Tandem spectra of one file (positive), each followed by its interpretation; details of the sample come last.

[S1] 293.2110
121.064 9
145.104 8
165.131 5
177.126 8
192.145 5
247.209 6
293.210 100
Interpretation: Ion formula probably C18H29O3+. Observed at 395 s.

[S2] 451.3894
95.087 3
112.077 2
114.090 60 C6H12NO+
115.094 13
131.116 13
155.121 6
156.119 5
173.128 100 C8H17N2O2+
174.131 8
313.275 9 C19H37O3+
335.229 3
419.364 5 C26H47N2O2+ (loss of CH4O)
433.374 10
449.249 3
451.391 88 C27H51N2O3+ precursor
Interpretation: Ion formula probably C27H51N2O3+. Confidence 0.79. Observed at 397 s.

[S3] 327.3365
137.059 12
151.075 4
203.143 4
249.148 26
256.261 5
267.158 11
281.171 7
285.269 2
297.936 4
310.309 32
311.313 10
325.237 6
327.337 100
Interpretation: C20H43N2O+; most likely C20H42N2O as [M+H]+. No structure assigned. Observed at 399 s.

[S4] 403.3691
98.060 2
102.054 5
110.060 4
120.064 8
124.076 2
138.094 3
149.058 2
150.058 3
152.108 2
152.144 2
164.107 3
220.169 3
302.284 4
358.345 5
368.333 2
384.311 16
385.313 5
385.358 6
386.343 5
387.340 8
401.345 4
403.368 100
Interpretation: Neutral losses: NH3 to 386.343, H2O to 385.358, H2O + NH3 to 368.333, CH3NO to 358.345. Small ions: 164.107 C10H14NO+, 152.108 C9H14NO+, 124.076 C7H10NO+, 120.064 C4H10NO3+, 102.054 C4H8NO2+. Observed at 400 s.

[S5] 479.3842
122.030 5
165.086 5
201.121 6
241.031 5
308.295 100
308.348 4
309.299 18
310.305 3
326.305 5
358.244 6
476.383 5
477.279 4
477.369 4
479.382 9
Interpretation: Tentative formulas, best first: C28H51N2O4+ 0.23. Observed at 401 s.

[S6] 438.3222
95.085 9 C7H11+
114.055 57 C5H8NO2+
142.049 34 C6H8NO3+
159.116 5 C12H15+
160.060 46 C6H10NO4+
160.092 15
162.076 13 C6H12NO4+
299.163 11
383.337 5
387.350 6
401.355 12
419.368 9
420.365 8
435.272 6
436.344 6
438.321 100 C25H44NO5+ precursor
Interpretation: Ion formula probably C25H44NO5+. Confidence 0.78. Observed at 402 s.

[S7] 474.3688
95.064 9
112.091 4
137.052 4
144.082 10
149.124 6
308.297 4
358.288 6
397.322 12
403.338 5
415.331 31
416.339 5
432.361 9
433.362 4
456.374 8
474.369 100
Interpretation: Tentative formulas, best first: C28H48N3O3+ 0.11. Small ions: 144.082 C10H10N+. Observed at 402 s.

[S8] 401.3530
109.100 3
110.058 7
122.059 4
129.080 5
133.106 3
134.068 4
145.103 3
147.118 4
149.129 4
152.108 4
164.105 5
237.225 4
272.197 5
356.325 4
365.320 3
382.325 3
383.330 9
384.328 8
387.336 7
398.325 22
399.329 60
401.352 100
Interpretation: Ion formula probably C26H45N2O+. This ion alone may not settle the call. Observed at 404 s.

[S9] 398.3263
118.049 4 C4H8NO3+
121.061 1
122.058 1
123.118 1 C9H15+
135.119 1
144.101 3 C7H14NO2+
219.210 1 C16H27+
237.220 1 C16H29O+
239.236 1 C16H31O+
297.208 1
303.277 1
328.260 1
339.252 4 C20H35O4+ (loss of C3H9N)
340.256 2
365.290 1 C22H39NO3+•
381.313 1
383.332 1
384.323 1
396.310 3
398.327 100 C23H44NO4+ precursor
Interpretation: Ion formula probably C23H44NO4+. Likely class: Fatty Acyls. Confidence 0.74. Observed at 404 s.

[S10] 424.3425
100.075 4 C5H10NO+
128.070 30 C6H10NO2+
129.074 4
140.067 2
146.081 71 C6H12NO3+
147.084 9
403.371 1
404.365 2
406.331 7 C25H44NO3+ (loss of H2O)
407.332 2
422.296 6
424.342 100 C25H46NO4+ precursor
Interpretation: Ion formula probably C25H46NO4+. Confidence 0.81. Observed at 410 s.

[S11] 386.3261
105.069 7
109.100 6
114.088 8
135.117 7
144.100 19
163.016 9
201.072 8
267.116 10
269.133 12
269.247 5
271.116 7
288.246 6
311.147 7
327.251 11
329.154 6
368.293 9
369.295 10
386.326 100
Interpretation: Ion formula probably C22H44NO4+. Observed at 416 s.

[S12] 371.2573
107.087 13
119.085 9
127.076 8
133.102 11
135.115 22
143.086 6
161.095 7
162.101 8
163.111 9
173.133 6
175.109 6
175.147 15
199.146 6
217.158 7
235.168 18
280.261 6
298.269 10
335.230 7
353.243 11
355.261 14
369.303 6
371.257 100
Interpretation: Ion formula C24H35O3+; adduct and structure open. Observed at 417 s.

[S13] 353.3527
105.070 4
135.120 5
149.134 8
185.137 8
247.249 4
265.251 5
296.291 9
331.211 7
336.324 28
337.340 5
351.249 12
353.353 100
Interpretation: C22H45N2O+; most likely C22H44N2O as [M+H]+. No structure assigned. Observed at 420 s.

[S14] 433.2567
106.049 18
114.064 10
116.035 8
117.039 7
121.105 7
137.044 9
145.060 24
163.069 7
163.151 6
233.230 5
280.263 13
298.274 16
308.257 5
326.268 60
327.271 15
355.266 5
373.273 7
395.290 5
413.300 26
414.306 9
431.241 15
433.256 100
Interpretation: Small ions: 145.060 C5H9N2O3+, 106.049 C3H8NO3+. Observed at 423 s.

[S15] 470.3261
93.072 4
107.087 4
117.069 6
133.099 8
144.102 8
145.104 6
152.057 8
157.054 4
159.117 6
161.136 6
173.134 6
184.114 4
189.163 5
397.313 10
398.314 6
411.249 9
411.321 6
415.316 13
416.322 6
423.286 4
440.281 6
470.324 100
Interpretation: Ion formula probably C29H44NO4+. This scan alone may not settle the call. Observed at 428 s.

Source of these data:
Organism or sample type: Homo sapiens
MS platform: maXis
Study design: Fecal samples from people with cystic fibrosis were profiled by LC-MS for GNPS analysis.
Material: feces
Clinical group: cystic fibrosis
Dataset: CF Fecal study
Keywords: cystic fibrosis, fecal
Accession: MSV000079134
